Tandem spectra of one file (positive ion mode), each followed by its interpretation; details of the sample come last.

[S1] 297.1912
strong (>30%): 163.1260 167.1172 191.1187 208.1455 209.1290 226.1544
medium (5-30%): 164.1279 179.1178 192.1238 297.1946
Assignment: Ion formula probably C14H25N4O3+. Estimated probability 0.80. Eluted at 77 s.
Annotated peaks: 167.1172 = C9H15N2O+ | 179.1178 = C10H15N2O+ | 191.1187 = C11H15N2O+ | 208.1455 = C11H18N3O+ (C3H7NO2 lost) | 209.1290 = C11H17N2O2+ (C3H8N2O lost) | 226.1544 = C11H20N3O2+ (C3H5NO lost) | 297.1946 = C14H25N4O3+ precursor

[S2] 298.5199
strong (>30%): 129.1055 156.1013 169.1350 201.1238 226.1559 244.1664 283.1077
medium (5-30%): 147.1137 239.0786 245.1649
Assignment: Unknown. Eluted at 160 s.

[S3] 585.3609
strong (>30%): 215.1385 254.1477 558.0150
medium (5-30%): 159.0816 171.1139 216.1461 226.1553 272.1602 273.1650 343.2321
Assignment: Likely formula C27H48N6O8 ([M+H]+, ion C27H49N6O8+). Likely class: Polypeptides. This scan alone may not settle the call. Estimated probability 0.90. Eluted at 180 s.
Annotated peaks: 159.0816 = C11H11O+ | 171.1139 = C8H15N2O2+ | 215.1385 = C10H19N2O3+ | 216.1461 = C8H18N5O2+ | 226.1553 = C11H20N3O2+ | 254.1477 = C7H20N5O5+ | 272.1602 = C12H22N3O4+ | 273.1650 = C21H21+

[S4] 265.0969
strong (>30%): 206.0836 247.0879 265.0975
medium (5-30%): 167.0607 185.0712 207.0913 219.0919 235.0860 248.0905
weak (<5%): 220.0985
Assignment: [M+H]+ of C16H12N2O2, probably Perlolyrine, OCc1ccc(-c2nccc3c2[nH]c2ccccc23)o1. Estimated probability 0.73. Eluted at 197 s.
Annotated peaks: 167.0607 = C11H7N2+ (*c1nccc2c1[nH]c1ccccc12) | 185.0712 = C11H9N2O+ (C5H4O lost) | 207.0913 = C14H11N2+ (C2H2O2 lost) | 219.0919 = C15H11N2+ (CH2O2 lost) | 235.0860 = C15H11N2O+ (CH2O lost) | 247.0879 = C16H11N2O+ (H2O lost) | 265.0975 = C16H13N2O2+ precursor
Ranked candidates for C16H12N2O2 [M+H]+: Perlolyrine, OCc1ccc(-c2nccc3c2[nH]c2ccccc23)o1: 0.73 | something else: 0.27

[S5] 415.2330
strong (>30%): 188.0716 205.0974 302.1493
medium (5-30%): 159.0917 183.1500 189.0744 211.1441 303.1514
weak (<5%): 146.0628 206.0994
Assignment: [M+H]+ of C22H30N4O4; a weak lead is CCC(C)C(N)C(=O)N1CCCC1C(=O)NC(Cc1c[nH]c2ccccc12)C(=O)O or something close to it. Likely class: Carboxylic acids and derivatives. Estimated probability 0.52. Eluted at 201 s.
Annotated peaks: 159.0917 = C10H11N2+ | 183.1500 = C10H19N2O+ | 188.0716 = C11H10NO2+ | 205.0974 = C11H13N2O2+ | 211.1441 = C11H19N2O2+ | 302.1493 = C16H20N3O3+
Ranked candidates for C22H30N4O4 [M+H]+: CCC(C)C(N)C(=O)N1CCCC1C(=O)NC(Cc1c[nH]c2ccccc12)C(=O)O: 0.24 | CC(C)CC(N)C(=O)N1CCCC1C(=O)NC(Cc1c[nH]c2ccccc12)C(=O)O: 0.16 | something else: 0.60

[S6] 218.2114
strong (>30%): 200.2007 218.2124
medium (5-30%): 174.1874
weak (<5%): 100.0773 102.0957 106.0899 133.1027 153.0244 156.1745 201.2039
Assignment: Likely formula C12H27NO2 ([M+H]+, ion C12H28NO2+). Likely class: Organonitrogen compounds. Estimated probability 0.82. Eluted at 208 s.
Annotated peaks: 100.0773 = C5H10NO+ | 156.1745 = C10H22N+ (C2H6O2 lost) | 200.2007 = C12H26NO+ (H2O lost) | 218.2124 = C12H28NO2+ precursor
Ranked candidates for C12H27NO2 [M+H]+: 2-[2-hydroxyethyl(octyl)amino]ethanol, CCCCCCCCN(CCO)CCO: 0.43 | something else: 0.57

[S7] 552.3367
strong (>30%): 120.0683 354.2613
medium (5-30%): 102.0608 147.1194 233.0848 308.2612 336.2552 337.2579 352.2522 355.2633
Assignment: Ion formula probably C26H50NO11+. This scan alone may not settle the call. Eluted at 220 s.

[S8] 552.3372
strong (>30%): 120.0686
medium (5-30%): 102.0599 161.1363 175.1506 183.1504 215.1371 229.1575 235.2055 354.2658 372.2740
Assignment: Ion formula probably C26H50NO11+. This scan alone may not settle the call. Much of the strong signal is not assigned to this ion. Eluted at 223 s.

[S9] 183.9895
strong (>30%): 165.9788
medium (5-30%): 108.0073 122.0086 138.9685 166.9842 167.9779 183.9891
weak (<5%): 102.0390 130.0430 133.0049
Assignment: Losses from the precursor: H2O to 165.9788. Formula candidates: C7H6NOS2+ (score 0.15, explains 31%). Eluted at 229 s.

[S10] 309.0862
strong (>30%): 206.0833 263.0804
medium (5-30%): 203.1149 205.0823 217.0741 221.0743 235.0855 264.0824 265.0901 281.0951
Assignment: [M+H]+ of C17H12N2O4, probably Flazin, O=C(O)c1cc2c([nH]c3ccccc32)c(-c2ccc(CO)o2)n1. Likely class: Harmala alkaloids. Estimated probability 0.78. Eluted at 231 s.
Annotated peaks: 235.0855 = C15H11N2O+ (C2H2O3 lost) | 263.0804 = C16H11N2O2+ (CH2O2 lost) | 281.0951 = C16H13N2O3+ (CO lost)
Ranked candidates for C17H12N2O4 [M+H]+: Flazin, O=C(O)c1cc2c([nH]c3ccccc32)c(-c2ccc(CO)o2)n1: 0.78 | something else: 0.22

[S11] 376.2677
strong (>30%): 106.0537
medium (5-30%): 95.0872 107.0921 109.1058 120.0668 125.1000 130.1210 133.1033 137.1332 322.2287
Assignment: Ion formula probably C19H38NO6+. This scan alone may not settle the call. Much of the strong signal is not assigned to this ion. Eluted at 235 s.

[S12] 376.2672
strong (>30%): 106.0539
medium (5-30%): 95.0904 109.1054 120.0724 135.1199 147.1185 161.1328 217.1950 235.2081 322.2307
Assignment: Ion formula probably C19H38NO6+. This scan alone may not settle the call. Much of the strong signal is not assigned to this ion. Eluted at 239 s.

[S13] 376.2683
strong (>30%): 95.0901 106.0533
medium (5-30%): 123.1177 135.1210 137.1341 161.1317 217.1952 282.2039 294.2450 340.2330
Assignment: The ion is C19H38NO6+. This scan alone may not settle the call. Much of the strong signal is not assigned to this ion. Eluted at 251 s.

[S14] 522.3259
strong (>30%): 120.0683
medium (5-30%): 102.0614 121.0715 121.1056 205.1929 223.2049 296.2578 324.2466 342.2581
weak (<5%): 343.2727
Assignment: Ion formula probably C25H48NO10+. This scan alone may not settle the call. Much of the strong signal is not assigned to this ion. Eluted at 255 s.

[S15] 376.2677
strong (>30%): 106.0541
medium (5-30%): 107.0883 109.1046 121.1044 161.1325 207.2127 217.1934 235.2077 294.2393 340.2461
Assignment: Losses from the precursor: 2 H2O to 340.2461. Eluted at 257 s.

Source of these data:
Organism or sample type: Bacillus subtilis
Mass spectrometer: maXis
Run details: strain: EA-CB0015; genotype: morphotype T
Data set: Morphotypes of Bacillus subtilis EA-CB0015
